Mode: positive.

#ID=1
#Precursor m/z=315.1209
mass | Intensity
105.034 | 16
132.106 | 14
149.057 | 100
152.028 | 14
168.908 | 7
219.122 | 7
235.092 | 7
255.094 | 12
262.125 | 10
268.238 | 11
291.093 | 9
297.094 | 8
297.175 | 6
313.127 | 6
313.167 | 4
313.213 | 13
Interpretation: Ion formula C18H19O5+; adduct and structure open. This scan alone may not settle the call. Much of the strong signal is not assigned to this ion. Elutes at 1.2 min.

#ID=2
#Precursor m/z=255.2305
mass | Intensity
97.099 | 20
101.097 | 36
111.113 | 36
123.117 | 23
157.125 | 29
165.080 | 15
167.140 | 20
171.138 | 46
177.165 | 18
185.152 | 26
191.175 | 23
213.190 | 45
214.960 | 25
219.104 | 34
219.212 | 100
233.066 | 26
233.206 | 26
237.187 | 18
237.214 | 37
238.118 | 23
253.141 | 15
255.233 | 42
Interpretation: C16H31O2+; most likely C16H30O2 as [M+H]+. No structure assigned. Much of the strong signal is not assigned to this ion. Elutes at 0.9 min.

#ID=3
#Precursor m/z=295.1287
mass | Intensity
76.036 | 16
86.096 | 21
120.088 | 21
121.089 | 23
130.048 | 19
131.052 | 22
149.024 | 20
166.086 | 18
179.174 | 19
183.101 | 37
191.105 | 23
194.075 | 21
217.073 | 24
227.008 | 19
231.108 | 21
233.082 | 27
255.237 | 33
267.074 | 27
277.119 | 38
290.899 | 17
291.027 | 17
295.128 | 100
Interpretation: Tentative composition C14H19N2O5+. This scan alone may not settle the call. Elutes at 1.4 min.

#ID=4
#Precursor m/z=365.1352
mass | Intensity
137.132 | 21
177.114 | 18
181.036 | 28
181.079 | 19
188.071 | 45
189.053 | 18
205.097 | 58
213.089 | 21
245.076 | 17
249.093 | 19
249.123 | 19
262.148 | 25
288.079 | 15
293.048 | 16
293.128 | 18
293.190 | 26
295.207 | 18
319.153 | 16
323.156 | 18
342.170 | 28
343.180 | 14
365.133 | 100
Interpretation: Tentative composition C20H22NaO5+. Another ion of the same compound would help confirm this. Much of the strong signal is not assigned to this ion. Elutes at 1.1 min.

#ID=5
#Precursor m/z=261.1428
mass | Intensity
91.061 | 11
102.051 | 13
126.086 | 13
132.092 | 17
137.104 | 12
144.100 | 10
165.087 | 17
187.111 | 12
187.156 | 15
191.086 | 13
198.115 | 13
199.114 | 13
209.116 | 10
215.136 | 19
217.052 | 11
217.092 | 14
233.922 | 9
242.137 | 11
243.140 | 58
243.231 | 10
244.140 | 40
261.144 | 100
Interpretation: Tentative composition C11H21N2O5+. This scan alone may not settle the call. Elutes at 0.8 min.

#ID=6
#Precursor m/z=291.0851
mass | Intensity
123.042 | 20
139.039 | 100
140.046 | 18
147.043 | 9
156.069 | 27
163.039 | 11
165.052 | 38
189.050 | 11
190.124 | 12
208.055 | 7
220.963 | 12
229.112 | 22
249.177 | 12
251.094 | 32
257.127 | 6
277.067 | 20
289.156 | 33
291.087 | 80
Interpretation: C15H15O6+; most likely C15H14O6 as [M+H]+. No structure assigned. Elutes at 1.5 min.

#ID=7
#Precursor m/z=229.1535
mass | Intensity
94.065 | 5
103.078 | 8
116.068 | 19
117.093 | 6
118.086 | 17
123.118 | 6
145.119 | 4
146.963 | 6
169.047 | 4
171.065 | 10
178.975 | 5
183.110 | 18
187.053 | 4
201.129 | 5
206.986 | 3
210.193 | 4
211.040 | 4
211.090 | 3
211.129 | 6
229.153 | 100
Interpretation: Ion formula C11H21N2O3+; adduct and structure open. This scan alone may not settle the call. Elutes at 0.9 min.

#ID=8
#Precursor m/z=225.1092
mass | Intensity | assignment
99.042 | 22 | C3H8NaO2+ loss of C7H10O2
113.958 | 15 | 
141.959 | 18 | 
143.105 | 12 | C8H15O2+ loss of C2H3NaO2
151.075 | 16 | C9H11O2+ loss of CH7NaO2
165.051 | 17 | C7H10NaO3+ loss of C3H8O
177.976 | 15 | 
209.149 | 9 | 
225.110 | 100 | C10H18NaO4+ precursor
Interpretation: Tentative composition C10H18NaO4+. Confidence 0.82. Elutes at 1.4 min.

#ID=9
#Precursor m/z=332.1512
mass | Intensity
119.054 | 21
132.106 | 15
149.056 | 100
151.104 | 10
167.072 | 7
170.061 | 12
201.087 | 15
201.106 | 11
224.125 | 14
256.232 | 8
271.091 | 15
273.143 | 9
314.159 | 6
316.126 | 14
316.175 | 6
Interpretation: Tentative composition C18H22NO5+. This scan alone may not settle the call. Much of the strong signal is not assigned to this ion. Elutes at 0.9 min.

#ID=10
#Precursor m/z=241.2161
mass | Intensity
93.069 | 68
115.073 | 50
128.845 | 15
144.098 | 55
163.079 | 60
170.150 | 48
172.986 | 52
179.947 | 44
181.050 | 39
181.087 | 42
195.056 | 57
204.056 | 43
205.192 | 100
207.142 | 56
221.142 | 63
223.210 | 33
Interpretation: Tentative composition C15H29O2+. Much of the strong signal is not assigned to this ion. Elutes at 1.2 min.

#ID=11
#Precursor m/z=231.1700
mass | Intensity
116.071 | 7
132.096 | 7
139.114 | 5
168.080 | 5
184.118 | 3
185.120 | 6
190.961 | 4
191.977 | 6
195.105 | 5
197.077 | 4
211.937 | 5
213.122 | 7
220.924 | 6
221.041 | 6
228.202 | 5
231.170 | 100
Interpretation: Tentative composition C11H23N2O3+. This scan alone may not settle the call. Elutes at 1.0 min.

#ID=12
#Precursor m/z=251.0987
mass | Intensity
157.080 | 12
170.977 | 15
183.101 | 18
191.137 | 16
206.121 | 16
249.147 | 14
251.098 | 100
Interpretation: Tentative composition C10H16N2NaO4+. This scan alone may not settle the call. Elutes at 1.4 min.

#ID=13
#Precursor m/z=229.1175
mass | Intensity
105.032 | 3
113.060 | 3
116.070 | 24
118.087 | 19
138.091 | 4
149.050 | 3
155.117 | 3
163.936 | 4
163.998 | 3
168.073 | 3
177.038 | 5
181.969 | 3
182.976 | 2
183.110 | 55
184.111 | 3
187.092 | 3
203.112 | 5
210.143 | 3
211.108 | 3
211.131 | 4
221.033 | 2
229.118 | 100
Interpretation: Ion formula C10H17N2O4+; adduct and structure open. This scan alone may not settle the call. Elutes at 1.5 min.

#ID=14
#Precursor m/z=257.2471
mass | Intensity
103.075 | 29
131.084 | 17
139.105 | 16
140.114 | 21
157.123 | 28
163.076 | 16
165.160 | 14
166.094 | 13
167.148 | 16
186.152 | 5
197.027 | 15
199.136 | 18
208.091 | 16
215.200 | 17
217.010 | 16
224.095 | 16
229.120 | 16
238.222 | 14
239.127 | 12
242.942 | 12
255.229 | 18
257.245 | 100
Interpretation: Tentative composition C16H33O2+. Much of the strong signal is not assigned to this ion. Elutes at 1.5 min.

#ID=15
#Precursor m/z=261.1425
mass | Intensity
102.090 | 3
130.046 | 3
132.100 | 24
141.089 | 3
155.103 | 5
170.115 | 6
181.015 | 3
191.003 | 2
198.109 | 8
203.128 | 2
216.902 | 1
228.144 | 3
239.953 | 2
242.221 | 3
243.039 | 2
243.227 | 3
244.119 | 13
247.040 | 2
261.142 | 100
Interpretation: Ion formula C11H21N2O5+; adduct and structure open. This scan alone may not settle the call. Elutes at 1.4 min.

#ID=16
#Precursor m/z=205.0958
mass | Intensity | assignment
144.081 | 2 | 
146.058 | 5 | 
159.090 | 4 | 
188.069 | 100 | C11H10NO2+ loss of NH3
189.073 | 14 | 
205.096 | 23 | C11H13N2O2+ precursor
Interpretation: Likely Tryptophan, NC(Cc1c[nH]c2ccccc12)C(=O)O (C11H12N2O2, [M+H]+). Class: Indoles and derivatives. Confidence 0.78. Elutes at 1.4 min.
Structure candidates for C11H12N2O2 [M+H]+, most likely first: Tryptophan, NC(Cc1c[nH]c2ccccc12)C(=O)O (0.78) | not listed (0.22)

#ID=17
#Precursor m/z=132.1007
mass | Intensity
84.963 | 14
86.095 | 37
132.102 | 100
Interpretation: Tentative composition C6H14NO2+. This scan alone may not settle the call. Elutes at 0.9 min.

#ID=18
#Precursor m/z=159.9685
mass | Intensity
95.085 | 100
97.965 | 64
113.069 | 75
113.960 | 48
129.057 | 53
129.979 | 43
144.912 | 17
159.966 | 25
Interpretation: Tentative composition C4H2NO4S+. This scan alone may not settle the call. Elutes at 1.2 min.

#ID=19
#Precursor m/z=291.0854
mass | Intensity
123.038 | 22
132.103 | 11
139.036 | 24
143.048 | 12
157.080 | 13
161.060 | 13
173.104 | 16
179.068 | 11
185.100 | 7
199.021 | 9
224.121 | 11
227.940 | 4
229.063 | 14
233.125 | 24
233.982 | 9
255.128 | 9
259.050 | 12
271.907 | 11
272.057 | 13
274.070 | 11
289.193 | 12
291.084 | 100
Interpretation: Ion formula C15H15O6+; adduct and structure open. This scan alone may not settle the call. Much of the strong signal is not assigned to this ion. Elutes at 0.9 min.

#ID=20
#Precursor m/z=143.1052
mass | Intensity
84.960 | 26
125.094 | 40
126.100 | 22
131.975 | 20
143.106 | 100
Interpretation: Tentative composition C8H15O2+. Elutes at 1.3 min.

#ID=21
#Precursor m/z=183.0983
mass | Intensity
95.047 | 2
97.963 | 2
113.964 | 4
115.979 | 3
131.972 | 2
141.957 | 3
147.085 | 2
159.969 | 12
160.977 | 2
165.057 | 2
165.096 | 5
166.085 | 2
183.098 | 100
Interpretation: Tentative composition C6H11N6O+. This scan alone may not settle the call. Elutes at 1.4 min.

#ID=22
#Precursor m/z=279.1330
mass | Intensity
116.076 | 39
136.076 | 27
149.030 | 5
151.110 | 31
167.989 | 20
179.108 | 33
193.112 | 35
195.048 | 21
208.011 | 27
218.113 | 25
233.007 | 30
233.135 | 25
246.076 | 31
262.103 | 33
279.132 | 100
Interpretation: Tentative composition C14H19N2O4+. This scan alone may not settle the call. Elutes at 1.2 min.

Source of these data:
Organism: Homo sapiens
MS platform: maXis
Preparation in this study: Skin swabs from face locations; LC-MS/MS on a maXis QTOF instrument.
Time: day 1, 0 hours after first use
Treatment: Colgate facial cleanser
Material: facial skin swab
Project: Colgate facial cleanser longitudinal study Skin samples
Keywords: Facial cleanser, skin, temporal
Accession: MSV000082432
